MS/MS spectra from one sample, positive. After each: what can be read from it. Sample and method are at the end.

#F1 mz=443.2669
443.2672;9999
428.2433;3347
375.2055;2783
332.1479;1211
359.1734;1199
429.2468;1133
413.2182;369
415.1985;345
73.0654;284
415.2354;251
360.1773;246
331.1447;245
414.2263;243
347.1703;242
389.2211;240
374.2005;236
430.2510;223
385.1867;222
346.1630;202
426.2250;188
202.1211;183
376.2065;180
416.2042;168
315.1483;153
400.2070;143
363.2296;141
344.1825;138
Losses from the precursor: C5H8 to 375.2055. Small ions: 73.0654 C4H9O+. Formula: undetermined. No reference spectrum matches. tR 366 s.

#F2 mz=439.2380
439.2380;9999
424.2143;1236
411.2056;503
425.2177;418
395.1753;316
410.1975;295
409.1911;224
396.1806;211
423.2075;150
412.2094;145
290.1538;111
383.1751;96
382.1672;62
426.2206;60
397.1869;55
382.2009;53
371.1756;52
Losses from the precursor: C2H4 to 411.2056. C29H31N2O2+; most likely C29H30N2O2 as [M+H]+. No structure assigned. Confidence 0.72. tR 393 s.
Candidates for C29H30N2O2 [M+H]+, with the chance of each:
- 10% CN1c2cc3c(cc2N=C(c2ccc(C(=O)O)cc2)c2ccccc21)C(C)(C)CCC3(C)C
- 90% something else

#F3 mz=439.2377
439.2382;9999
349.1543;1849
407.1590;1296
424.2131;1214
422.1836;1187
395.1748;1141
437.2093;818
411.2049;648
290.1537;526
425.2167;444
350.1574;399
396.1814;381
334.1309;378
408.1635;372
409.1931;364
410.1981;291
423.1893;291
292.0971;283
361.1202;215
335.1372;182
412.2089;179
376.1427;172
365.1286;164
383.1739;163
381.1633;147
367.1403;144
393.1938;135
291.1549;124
Losses from the precursor: C2H4 to 411.2049. Tentative composition C29H31N2O2+. tR 391 s.

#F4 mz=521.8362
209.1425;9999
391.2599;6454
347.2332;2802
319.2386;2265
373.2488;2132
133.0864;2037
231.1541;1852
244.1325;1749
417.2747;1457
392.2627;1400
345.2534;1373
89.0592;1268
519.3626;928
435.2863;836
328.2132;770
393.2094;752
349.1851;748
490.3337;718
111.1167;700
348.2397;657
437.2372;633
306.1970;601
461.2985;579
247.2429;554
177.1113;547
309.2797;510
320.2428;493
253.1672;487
Small ions: 133.0864 C6H13O3+, 111.1167 C8H15+, 89.0592 C4H9O2+. Often a marker: 133.0864 (polyethylene glycol unit); isomers are possible. Formula: undetermined. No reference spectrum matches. tR 400 s.

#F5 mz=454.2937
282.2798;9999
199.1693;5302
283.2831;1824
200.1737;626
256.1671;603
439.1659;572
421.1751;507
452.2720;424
Peaks explained: 282.2798 C18H36NO+, 256.1671 C10H27NO4P+, 199.1693 C12H23O2+. [M+H]+ of C21H44NO7P; probably GPNAE 16:0, CCCCCCCCCCCCCCCC(=O)NCCOP(=O)(O)OCC(O)CO or a near isomer. Likely class: Glycerophospholipids. Confidence 0.74. tR 405 s.
Candidates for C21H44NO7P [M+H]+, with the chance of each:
- 45% GPNAE 16:0, CCCCCCCCCCCCCCCC(=O)NCCOP(=O)(O)OCC(O)CO
- 55% something else

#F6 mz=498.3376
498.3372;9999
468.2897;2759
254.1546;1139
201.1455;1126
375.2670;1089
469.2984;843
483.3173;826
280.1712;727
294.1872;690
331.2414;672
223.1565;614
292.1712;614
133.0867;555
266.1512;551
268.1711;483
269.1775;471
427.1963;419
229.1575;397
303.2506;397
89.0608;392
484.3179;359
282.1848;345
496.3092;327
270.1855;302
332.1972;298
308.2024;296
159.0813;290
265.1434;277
Small ions: 133.0867 C6H13O3+. Often a marker: 133.0867 (polyethylene glycol unit); isomers are possible. Formula: undetermined. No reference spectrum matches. tR 413 s.

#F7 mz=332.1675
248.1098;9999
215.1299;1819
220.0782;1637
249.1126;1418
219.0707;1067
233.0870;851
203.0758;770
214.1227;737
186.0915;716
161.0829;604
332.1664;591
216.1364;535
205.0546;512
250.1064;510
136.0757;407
Ranked ion formulas (unconfirmed): C19H26NO2S+, score 0.36. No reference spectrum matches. tR 385 s.

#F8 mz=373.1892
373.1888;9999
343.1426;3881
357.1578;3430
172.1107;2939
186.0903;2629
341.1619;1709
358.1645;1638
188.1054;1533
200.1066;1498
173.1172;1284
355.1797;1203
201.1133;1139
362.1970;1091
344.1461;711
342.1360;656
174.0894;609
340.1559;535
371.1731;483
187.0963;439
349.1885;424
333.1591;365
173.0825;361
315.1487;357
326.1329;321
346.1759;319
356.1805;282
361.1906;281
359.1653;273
Losses from the precursor: H2O to 355.1797, CH4O to 341.1619. Formula: undetermined. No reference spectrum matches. tR 360 s.

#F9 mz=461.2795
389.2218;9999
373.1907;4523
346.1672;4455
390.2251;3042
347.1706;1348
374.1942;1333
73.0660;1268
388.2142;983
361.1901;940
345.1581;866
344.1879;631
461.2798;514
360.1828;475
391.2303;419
Ranked ion formulas (unconfirmed): C29H37N2O3+, score 0.25. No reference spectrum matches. tR 388 s.

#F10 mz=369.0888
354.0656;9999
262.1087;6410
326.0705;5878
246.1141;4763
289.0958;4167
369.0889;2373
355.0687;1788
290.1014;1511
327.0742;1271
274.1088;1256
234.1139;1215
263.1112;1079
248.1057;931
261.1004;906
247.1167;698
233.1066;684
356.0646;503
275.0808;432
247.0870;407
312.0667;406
Likely iron adduct ion: FeC18H21N2O3+. Confidence 0.60. tR 368 s.

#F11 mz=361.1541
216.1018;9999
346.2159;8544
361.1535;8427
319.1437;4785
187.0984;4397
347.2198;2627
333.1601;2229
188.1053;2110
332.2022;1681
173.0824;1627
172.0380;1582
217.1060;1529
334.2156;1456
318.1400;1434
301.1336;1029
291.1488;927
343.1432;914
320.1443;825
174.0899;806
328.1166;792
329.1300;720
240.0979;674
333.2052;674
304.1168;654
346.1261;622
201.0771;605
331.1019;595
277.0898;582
Losses from the precursor: CO to 333.1601, C2H2O to 319.1437, C2H4O2 to 301.1336. Formula: undetermined. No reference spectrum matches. tR 377 s.

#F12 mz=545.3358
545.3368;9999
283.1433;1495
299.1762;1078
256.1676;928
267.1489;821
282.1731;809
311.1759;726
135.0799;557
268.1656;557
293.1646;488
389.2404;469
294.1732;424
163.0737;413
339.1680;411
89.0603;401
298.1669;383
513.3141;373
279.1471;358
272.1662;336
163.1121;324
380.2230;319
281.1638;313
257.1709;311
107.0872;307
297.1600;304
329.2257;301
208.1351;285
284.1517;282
Ranked ion formulas (unconfirmed): C27H50N2O7P+, score 0.69. If right, neutral C27H49N2O7P, [M+H]+. If C27H50N2O7P+: main product ions: 311.1759 C17H28O3P+, 267.1489 C17H19N2O+, 256.1676 C10H27NO4P+, 135.0799 C9H11O+. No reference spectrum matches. tR 383 s.

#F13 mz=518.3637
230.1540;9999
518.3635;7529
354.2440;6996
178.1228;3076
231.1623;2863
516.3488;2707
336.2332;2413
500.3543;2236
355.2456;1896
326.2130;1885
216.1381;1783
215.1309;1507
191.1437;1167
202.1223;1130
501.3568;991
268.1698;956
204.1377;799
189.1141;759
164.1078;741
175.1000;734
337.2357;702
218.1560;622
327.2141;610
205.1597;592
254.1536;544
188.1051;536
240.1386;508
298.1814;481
Losses from the precursor: H2O to 500.3543. Small ions: 164.1078 C10H14NO+. Ranked ion formulas (unconfirmed): C34H48NO3+, score 0.85. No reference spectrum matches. tR 416 s.

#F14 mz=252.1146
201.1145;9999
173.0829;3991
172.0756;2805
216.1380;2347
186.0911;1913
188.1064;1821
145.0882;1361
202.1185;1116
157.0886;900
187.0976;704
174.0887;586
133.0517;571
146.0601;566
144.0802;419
Losses from the precursor: HCl to 216.1380. C14H19ClNO+; most likely C14H18ClNO as [M+H]+. No structure assigned. tR 389 s.

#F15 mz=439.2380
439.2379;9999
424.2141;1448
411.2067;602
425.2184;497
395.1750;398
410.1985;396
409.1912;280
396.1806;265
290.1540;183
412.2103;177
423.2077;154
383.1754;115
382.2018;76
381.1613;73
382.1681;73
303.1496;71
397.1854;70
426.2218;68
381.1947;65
Losses from the precursor: C2H4 to 411.2067. C29H31N2O2+; most likely C29H30N2O2 as [M+H]+. No structure assigned. Confidence 0.72. tR 394 s.
Candidates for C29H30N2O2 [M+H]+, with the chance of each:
- 10% CN1c2cc3c(cc2N=C(c2ccc(C(=O)O)cc2)c2ccccc21)C(C)(C)CCC3(C)C
- 90% something else

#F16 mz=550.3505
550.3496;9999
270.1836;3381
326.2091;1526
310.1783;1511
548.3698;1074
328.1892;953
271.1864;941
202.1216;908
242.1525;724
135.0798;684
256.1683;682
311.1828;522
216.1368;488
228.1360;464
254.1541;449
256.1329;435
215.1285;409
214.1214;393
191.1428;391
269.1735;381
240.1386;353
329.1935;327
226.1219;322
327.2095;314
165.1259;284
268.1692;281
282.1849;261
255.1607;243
Formula: undetermined. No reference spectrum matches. tR 365 s.

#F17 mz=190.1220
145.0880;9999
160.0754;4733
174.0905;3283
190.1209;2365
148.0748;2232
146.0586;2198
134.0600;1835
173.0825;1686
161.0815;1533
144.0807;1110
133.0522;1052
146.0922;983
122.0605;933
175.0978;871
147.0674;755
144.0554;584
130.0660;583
Losses from the precursor: C3H6 to 148.0748, C2H6O to 144.0807, C4H8 to 134.0600. C12H16NO+; most likely C12H15NO as [M+H]+. No structure assigned. Confidence 0.86. tR 372 s.
Candidates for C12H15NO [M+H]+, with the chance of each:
- 17% 2,2,4-trimethyl-1H-quinolin-6-ol, CC1=CC(C)(C)Nc2ccc(O)cc21
- 7% 2,2,4-trimethyl-1H-quinolin-7-ol, CC1=CC(C)(C)Nc2cc(O)ccc21
- 76% something else

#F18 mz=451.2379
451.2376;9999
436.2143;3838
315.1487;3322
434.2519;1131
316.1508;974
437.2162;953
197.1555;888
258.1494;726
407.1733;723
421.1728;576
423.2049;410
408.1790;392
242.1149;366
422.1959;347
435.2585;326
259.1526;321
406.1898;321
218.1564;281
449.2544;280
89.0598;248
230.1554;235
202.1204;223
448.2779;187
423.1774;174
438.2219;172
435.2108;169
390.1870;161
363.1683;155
Losses from the precursor: C2H4 to 423.2049. Small ions: 89.0598 C4H9O2+. Formula: undetermined. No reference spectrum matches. tR 385 s.

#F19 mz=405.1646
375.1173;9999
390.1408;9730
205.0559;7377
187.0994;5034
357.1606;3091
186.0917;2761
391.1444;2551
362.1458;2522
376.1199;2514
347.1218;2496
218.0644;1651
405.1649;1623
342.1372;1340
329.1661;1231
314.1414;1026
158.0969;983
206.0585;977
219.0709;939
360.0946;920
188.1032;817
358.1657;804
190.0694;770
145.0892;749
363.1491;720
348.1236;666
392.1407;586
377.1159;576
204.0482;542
Losses from the precursor: CH4S to 357.1606. Small ions: 158.0969 C11H12N+. Formula: undetermined. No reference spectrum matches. tR 420 s.

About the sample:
Source given for the study: food metagenome
Mass spectrometer: maXis
Study design: Untargeted LC-MS/MS metabolomics of non-fermented liquid foods and beverages such as sauces, juices, milks and sodas, from the Global FoodOmics project. Samples are ethanol extracts of diverse food items, with blanks and a standard mix as controls.
This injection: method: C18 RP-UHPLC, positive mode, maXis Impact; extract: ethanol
Study: GFOP - Food - Plate8 normalLQ
Keywords: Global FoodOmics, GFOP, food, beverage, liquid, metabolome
